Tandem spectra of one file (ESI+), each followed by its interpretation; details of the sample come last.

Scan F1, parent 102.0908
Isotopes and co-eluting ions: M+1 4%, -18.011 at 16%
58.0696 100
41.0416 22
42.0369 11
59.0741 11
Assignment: The ion is C5H12NO+. A better scan would help confirm this. Much of the strong signal is not assigned to this ion. RT 3.7 min.

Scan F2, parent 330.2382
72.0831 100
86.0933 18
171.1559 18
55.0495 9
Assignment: The ion is C16H32N3O4+. A better scan would help confirm this. Much of the strong signal is not assigned to this ion. The spectrum may be mixed. RT 3.7 min.

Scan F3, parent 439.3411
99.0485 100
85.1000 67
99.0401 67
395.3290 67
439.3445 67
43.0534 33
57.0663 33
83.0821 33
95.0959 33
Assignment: The ion is C26H47O5+. A better scan would help confirm this. Much of the strong signal is not assigned to this ion. RT 3.7 min.

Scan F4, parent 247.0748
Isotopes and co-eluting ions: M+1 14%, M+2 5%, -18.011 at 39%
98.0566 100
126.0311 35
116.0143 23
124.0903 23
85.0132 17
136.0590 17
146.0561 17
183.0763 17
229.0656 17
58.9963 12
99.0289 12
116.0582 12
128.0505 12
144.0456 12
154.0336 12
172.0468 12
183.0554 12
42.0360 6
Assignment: Precursor loses H2O to 229.0656. RT 3.7 min.

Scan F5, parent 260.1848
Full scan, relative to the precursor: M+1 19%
85.0287 100 C4H5O2+ (C9H21NO2 lost)
157.0779 30
157.0920 30
101.0175 15
Assignment: Tentative composition C13H26NO4+. RT 3.7 min.

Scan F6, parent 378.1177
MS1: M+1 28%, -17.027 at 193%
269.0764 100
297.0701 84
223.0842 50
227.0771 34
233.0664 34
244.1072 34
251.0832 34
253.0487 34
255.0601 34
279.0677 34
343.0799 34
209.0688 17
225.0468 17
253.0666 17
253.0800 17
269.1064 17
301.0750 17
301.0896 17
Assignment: Tentative composition C18H20NO8+. RT 3.7 min.

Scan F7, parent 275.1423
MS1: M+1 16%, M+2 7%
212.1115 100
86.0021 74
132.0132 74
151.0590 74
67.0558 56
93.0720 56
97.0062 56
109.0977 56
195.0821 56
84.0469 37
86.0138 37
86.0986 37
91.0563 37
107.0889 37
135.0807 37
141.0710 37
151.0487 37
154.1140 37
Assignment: The ion is C12H23N2O3S+. A better scan would help confirm this. RT 3.7 min.

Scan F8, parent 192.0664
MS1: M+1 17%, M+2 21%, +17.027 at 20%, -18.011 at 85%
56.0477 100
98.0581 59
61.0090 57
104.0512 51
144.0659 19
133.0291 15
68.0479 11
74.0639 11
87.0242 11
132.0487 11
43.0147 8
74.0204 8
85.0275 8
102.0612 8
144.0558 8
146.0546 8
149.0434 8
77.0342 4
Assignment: Tentative composition C10H10NO3+. The call may need more than this one scan. Much of the strong signal is not assigned to this ion. RT 3.7 min.

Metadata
Source: Homo sapiens
MS platform: ABI Sciex 6600 TripleTOF
Genotype: circLARP2 knockout
Material: Cultured cells
Strain: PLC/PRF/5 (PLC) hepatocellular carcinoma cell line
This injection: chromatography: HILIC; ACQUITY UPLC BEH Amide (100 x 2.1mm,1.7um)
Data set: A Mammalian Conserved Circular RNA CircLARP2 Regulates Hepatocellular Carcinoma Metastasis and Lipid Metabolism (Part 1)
